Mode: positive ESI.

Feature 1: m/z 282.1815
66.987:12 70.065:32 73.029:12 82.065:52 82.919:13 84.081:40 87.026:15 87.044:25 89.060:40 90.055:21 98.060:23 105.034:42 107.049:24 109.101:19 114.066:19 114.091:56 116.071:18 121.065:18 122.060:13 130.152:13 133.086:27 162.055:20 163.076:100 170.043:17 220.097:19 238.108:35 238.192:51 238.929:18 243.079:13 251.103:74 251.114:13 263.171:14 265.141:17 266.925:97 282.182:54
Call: Tentative composition C14H24N3O3+. (p = 0.53). tR 106 s.
Peak assignments: 70.065 C4H8N+ | 73.029 C3H5O2+ | 82.065 C5H8N+ | 84.081 C5H10N+ | 87.044 C4H7O2+ | 90.055 C3H8NO2+ | 98.060 C5H8NO+ | 105.034 C7H5O+ | 107.049 C7H7O+ | 109.101 C8H13+ | 114.066 C4H8N3O+ | 114.091 C6H12NO+ | 116.071 C5H10NO2+ | 121.065 C8H9O+ | 122.060 C7H8NO+ | 163.076 C10H11O2+ | 238.192 C13H24N3O+ | 282.182 C14H24N3O3+ (precursor)

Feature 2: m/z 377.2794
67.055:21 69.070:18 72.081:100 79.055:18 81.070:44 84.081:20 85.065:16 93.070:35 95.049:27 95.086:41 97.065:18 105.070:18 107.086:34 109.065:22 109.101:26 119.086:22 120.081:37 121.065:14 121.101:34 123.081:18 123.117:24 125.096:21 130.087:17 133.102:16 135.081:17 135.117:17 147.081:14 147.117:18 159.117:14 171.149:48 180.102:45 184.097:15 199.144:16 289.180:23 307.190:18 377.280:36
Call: Tentative composition C22H37N2O3+. Another ion of the same compound would help confirm this. (p = 0.60). tR 177 s.
Peak assignments: 67.055 C5H7+ | 69.070 C5H9+ | 72.081 C4H10N+ | 79.055 C6H7+ | 81.070 C6H9+ | 84.081 C5H10N+ | 85.065 C5H9O+ | 93.070 C7H9+ | 95.049 C6H7O+ | 95.086 C7H11+ | 97.065 C6H9O+ | 105.070 C8H9+ | 107.086 C8H11+ | 109.065 C7H9O+ | 109.101 C8H13+ | 119.086 C9H11+ | 120.081 C8H10N+ | 121.065 C8H9O+ | 123.081 C8H11O+ | 123.117 C9H15+ | 125.096 C8H13O+ | 130.087 C6H12NO2+ | 133.102 C10H13+ | 135.081 C9H11O+ | 135.117 C10H15+ | 147.081 C10H11O+ | 147.117 C11H15+ | 159.117 C12H15+ | 171.149 C9H19N2O+ | 180.102 C10H14NO2+ | 184.097 C9H14NO3+ | 199.144 C10H19N2O2+ | 289.180 C18H25O3+ | 377.280 C22H37N2O3+ (precursor)

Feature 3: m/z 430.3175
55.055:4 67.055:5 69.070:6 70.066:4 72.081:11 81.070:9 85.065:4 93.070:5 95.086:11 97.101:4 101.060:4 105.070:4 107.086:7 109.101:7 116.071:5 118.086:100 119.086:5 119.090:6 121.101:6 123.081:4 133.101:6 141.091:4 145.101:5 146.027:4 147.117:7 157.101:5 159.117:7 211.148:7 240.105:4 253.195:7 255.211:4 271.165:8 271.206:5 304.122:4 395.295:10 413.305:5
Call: Low-mass fragments fit 159.117 C12H15+, 147.117 C11H15+, 145.101 C11H13+, 133.101 C10H13+, 119.086 C9H11+, 118.086 C5H12NO2+, 109.101 C8H13+, 107.086 C8H11+, 95.086 C7H11+, 93.070 C7H9+, 81.070 C6H9+, 72.081 C4H10N+, 69.070 C5H9+. Ranked ion formulas (unconfirmed): C23H44NO6+ (78% of fragment height). tR 208 s.

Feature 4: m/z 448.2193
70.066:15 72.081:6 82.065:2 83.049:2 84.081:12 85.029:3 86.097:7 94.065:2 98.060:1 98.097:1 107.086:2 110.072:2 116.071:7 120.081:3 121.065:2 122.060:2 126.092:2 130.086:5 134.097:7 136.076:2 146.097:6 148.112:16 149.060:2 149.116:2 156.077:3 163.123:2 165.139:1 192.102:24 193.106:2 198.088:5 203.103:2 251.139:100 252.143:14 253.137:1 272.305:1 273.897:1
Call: Low-mass fragments fit 148.112 C10H14N+, 146.097 C10H12N+, 134.097 C9H12N+, 116.071 C5H10NO2+, 86.097 C5H12N+, 84.081 C5H10N+, 72.081 C4H10N+, 70.066 C4H8N+. tR 123 s.

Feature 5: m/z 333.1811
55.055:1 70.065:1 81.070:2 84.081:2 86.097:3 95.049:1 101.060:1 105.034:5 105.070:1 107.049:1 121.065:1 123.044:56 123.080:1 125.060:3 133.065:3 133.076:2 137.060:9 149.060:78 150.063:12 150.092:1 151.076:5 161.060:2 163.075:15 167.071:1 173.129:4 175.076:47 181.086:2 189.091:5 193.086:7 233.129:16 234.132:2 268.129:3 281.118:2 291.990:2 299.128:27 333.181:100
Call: Tentative composition C18H25N2O4+. (p = 0.53). tR 140 s.
Peak assignments: 105.034 C7H5O+ | 123.044 C7H7O2+ | 125.060 C7H9O2+ | 137.060 C8H9O2+ | 149.060 C9H9O2+ | 151.076 C9H11O2+ | 163.075 C10H11O2+ | 173.129 C8H17N2O2+ | 175.076 C11H11O2+ | 189.091 C12H13O2+ | 193.086 C11H13O3+ | 233.129 C13H17N2O2+ | 333.181 C18H25N2O4+ (precursor)

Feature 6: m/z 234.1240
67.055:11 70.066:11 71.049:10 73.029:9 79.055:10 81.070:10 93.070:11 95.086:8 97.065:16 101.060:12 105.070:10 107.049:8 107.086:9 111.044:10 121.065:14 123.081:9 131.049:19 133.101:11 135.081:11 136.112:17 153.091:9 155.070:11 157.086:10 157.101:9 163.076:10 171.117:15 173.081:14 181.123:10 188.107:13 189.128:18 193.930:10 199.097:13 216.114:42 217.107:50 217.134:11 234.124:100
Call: Losses from the precursor: H2O to 216.114. Low-mass fragments fit 171.117 C13H15+, 157.101 C12H13+, 157.086 C8H13O3+, 155.070 C8H11O3+, 136.112 C9H14N+, 135.081 C9H11O+, 133.101 C10H13+, 123.081 C8H11O+, 121.065 C8H9O+, 111.044 C6H7O2+, 107.086 C8H11+, 107.049 C7H7O+, 105.070 C8H9+, 101.060 C5H9O2+, 97.065 C6H9O+, 95.086 C7H11+, 93.070 C7H9+, 81.070 C6H9+, 79.055 C6H7+, 73.029 C3H5O2+, 71.049 C4H7O+, 70.066 C4H8N+, 67.055 C5H7+. tR 130 s.

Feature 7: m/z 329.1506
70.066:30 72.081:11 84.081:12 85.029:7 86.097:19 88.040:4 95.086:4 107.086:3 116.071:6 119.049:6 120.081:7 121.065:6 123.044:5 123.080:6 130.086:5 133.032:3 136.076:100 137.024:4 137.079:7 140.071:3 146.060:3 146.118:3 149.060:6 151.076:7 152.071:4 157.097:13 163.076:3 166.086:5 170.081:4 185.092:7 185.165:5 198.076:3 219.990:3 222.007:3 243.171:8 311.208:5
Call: Tentatively Tyr-Phe, NC(Cc1ccc(O)cc1)C(=O)NC(Cc1ccccc1)C(=O)O or a related isomer (C18H20N2O4, [M+H]+). (p = 0.56). tR 136 s.
Ranked candidates for C18H20N2O4 [M+H]+: Tyr-Phe, NC(Cc1ccc(O)cc1)C(=O)NC(Cc1ccccc1)C(=O)O (0.21) | none of these (0.79)
Peak assignments: 70.066 C4H8N+ | 72.081 C4H10N+ | 84.081 C5H10N+ | 85.029 C4H5O2+ | 86.097 C5H12N+ | 88.040 C3H6NO2+ | 95.086 C7H11+ | 116.071 C5H10NO2+ | 119.049 C8H7O+ | 120.081 C8H10N+ | 121.065 C8H9O+ | 123.044 C7H7O2+ | 123.080 C8H11O+ | 130.086 C6H12NO2+ | 136.076 C8H10NO+ | 149.060 C9H9O2+ | 151.076 C9H11O2+ | 157.097 C7H13N2O2+ | 166.086 C9H12NO2+ | 185.092 C8H13N2O3+

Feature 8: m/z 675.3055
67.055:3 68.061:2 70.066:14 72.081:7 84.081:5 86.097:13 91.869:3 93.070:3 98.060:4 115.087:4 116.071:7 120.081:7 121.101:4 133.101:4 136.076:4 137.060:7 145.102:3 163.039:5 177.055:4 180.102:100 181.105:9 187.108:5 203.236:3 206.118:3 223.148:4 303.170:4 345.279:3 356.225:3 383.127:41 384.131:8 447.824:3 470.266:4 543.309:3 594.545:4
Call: Low-mass fragments fit 120.081 C8H10N+, 116.071 C5H10NO2+, 86.097 C5H12N+, 72.081 C4H10N+, 70.066 C4H8N+. Ranked ion formulas (unconfirmed): C37H47N4O4S2+ (97% of fragment height). tR 205 s.

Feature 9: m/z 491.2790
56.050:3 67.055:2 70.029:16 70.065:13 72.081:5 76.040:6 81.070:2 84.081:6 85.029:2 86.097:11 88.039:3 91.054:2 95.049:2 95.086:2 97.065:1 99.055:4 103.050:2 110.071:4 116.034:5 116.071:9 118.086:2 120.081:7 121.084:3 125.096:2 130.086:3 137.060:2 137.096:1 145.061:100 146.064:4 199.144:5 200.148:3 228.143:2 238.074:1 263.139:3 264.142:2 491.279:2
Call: Low-mass fragments fit 145.061 C5H9N2O3+, 120.081 C8H10N+, 116.071 C5H10NO2+, 116.034 C4H6NO3+, 86.097 C5H12N+, 84.081 C5H10N+, 76.040 C2H6NO2+, 70.065 C4H8N+, 70.029 C3H4NO+. tR 160 s.

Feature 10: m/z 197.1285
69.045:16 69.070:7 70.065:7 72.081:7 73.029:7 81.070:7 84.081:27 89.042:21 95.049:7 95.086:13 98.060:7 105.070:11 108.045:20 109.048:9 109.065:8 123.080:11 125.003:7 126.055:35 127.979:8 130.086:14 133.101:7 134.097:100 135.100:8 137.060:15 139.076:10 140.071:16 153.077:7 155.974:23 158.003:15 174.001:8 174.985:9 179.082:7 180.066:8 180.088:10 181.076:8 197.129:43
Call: Tentative composition C10H17N2O2+. (p = 0.55). tR 100 s.
Peak assignments: 69.045 C3H5N2+ | 69.070 C5H9+ | 70.065 C4H8N+ | 72.081 C4H10N+ | 73.029 C3H5O2+ | 81.070 C6H9+ | 84.081 C5H10N+ | 95.049 C6H7O+ | 95.086 C7H11+ | 98.060 C5H8NO+ | 105.070 C8H9+ | 108.045 C6H6NO+ | 109.065 C7H9O+ | 123.080 C8H11O+ | 126.055 C6H8NO2+ | 130.086 C6H12NO2+ | 134.097 C9H12N+ | 137.060 C8H9O2+ | 139.076 C8H11O2+ | 140.071 C7H10NO2+ | 197.129 C10H17N2O2+ (precursor)

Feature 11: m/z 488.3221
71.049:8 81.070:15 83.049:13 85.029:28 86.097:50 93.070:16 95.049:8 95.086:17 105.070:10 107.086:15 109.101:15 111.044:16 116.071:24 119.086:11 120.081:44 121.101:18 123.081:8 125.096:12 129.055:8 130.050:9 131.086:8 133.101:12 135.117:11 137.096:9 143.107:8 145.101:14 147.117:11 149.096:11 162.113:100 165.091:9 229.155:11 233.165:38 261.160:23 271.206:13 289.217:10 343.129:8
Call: Tentative composition C25H46NO8+. (p = 0.53). tR 204 s.
Peak assignments: 71.049 C4H7O+ | 81.070 C6H9+ | 83.049 C5H7O+ | 85.029 C4H5O2+ | 86.097 C5H12N+ | 93.070 C7H9+ | 95.049 C6H7O+ | 95.086 C7H11+ | 105.070 C8H9+ | 107.086 C8H11+ | 109.101 C8H13+ | 111.044 C6H7O2+ | 116.071 C5H10NO2+ | 119.086 C9H11+ | 120.081 C8H10N+ | 123.081 C8H11O+ | 125.096 C8H13O+ | 129.055 C6H9O3+ | 130.050 C5H8NO3+ | 131.086 C10H11+ | 133.101 C10H13+ | 135.117 C10H15+ | 137.096 C9H13O+ | 143.107 C8H15O2+ | 145.101 C11H13+ | 147.117 C11H15+ | 149.096 C10H13O+ | 162.113 C7H16NO3+ | 165.091 C10H13O2+

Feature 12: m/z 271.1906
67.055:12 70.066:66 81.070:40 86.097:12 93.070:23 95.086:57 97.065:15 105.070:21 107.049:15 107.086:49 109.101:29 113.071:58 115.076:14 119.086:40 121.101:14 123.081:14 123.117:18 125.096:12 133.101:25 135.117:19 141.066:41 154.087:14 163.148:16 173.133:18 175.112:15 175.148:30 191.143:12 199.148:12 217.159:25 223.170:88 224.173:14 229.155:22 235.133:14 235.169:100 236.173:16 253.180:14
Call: Losses from the precursor: H2O to 253.180, 2 H2O to 235.169, 3 H2O to 217.159. Low-mass fragments fit 163.148 C12H19+, 135.117 C10H15+, 125.096 C8H13O+, 123.117 C9H15+, 123.081 C8H11O+, 115.076 C6H11O2+, 109.101 C8H13+, 107.086 C8H11+, 97.065 C6H9O+, 95.086 C7H11+, 93.070 C7H9+, 86.097 C5H12N+, 81.070 C6H9+, 70.066 C4H8N+, 67.055 C5H7+. tR 145 s.

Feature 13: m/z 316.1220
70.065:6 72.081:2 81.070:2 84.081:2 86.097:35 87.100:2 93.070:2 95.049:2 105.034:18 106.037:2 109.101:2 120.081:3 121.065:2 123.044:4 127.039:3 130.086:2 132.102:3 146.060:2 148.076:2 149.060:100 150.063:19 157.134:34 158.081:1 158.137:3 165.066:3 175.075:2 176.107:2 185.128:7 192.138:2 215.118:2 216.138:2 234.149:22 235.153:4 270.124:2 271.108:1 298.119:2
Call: Low-mass fragments fit 86.097 C5H12N+, 70.065 C4H8N+. Ranked ion formulas (unconfirmed): C17H19ClN3O+ (64% of fragment height). tR 144 s.

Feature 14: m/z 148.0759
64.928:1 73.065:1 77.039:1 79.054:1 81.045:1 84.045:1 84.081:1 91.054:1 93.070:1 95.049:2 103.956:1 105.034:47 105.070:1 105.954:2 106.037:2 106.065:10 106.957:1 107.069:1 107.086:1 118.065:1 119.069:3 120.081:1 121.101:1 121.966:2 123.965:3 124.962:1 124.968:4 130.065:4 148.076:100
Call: C9H10NO+; most likely C9H9NO as [M+H]+. No structure assigned. (p = 0.72). tR 167 s.
Ranked candidates for C9H9NO [M+H]+: O=C1CCc2ccccc2N1 (0.27) | none of these (0.73)
Peak assignments: 105.034 C7H5O+ | 106.065 C7H8N+ | 130.065 C9H8N+ | 148.076 C9H10NO+ (precursor)

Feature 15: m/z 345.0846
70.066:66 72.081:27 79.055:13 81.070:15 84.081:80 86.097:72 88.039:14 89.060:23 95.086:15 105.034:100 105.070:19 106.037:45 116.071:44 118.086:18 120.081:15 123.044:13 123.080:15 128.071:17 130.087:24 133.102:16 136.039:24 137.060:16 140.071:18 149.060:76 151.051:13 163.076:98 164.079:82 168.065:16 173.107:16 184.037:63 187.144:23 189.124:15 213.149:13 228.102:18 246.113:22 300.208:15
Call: Low-mass fragments fit 173.107 C11H13N2+, 168.065 C8H10NO3+, 140.071 C7H10NO2+, 137.060 C8H9O2+, 133.102 C10H13+, 130.087 C6H12NO2+, 128.071 C6H10NO2+, 123.044 C7H7O2+, 120.081 C8H10N+, 118.086 C5H12NO2+, 116.071 C5H10NO2+, 105.070 C8H9+, 95.086 C7H11+, 89.060 C4H9O2+, 88.039 C3H6NO2+, 86.097 C5H12N+, 84.081 C5H10N+, 81.070 C6H9+, 79.055 C6H7+, 72.081 C4H10N+, 70.066 C4H8N+. Ranked ion formulas (unconfirmed): C13H18N2O7P+ (93% of fragment height). tR 136 s.

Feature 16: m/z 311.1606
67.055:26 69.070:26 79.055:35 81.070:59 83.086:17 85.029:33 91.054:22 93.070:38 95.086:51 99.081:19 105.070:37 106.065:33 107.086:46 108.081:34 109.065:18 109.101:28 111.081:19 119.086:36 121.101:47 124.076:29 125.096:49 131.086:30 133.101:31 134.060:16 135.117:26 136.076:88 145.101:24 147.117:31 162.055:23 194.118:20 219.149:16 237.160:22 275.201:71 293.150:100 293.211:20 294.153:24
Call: Tentative composition C15H23N2O5+. This scan alone may not settle the call. (p = 0.76). tR 188 s.
Peak assignments: 67.055 C5H7+ | 69.070 C5H9+ | 79.055 C6H7+ | 81.070 C6H9+ | 83.086 C6H11+ | 85.029 C4H5O2+ | 91.054 C7H7+ | 93.070 C7H9+ | 95.086 C7H11+ | 99.081 C6H11O+ | 105.070 C8H9+ | 106.065 C7H8N+ | 107.086 C8H11+ | 108.081 C7H10N+ | 109.065 C7H9O+ | 109.101 C8H13+ | 111.081 C7H11O+ | 119.086 C9H11+ | 124.076 C7H10NO+ | 125.096 C8H13O+ | 131.086 C10H11+ | 133.101 C10H13+ | 134.060 C8H8NO+ | 135.117 C10H15+ | 136.076 C8H10NO+ | 145.101 C11H13+ | 147.117 C11H15+ | 162.055 C9H8NO2+ | 194.118 C11H16NO2+ | 219.149 C13H19N2O+ | 237.160 C13H21N2O2+ | 293.150 C15H21N2O4+

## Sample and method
Sample origin: Mus musculus
Mass spectrometer: Q Exactive
Preparation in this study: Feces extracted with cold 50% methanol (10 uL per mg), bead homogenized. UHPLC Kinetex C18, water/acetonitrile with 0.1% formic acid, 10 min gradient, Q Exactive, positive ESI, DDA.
Material: feces
Method: C18 positive mode DDA Q Exactive
Data set: Maternal Infant Mouse Antibiotics
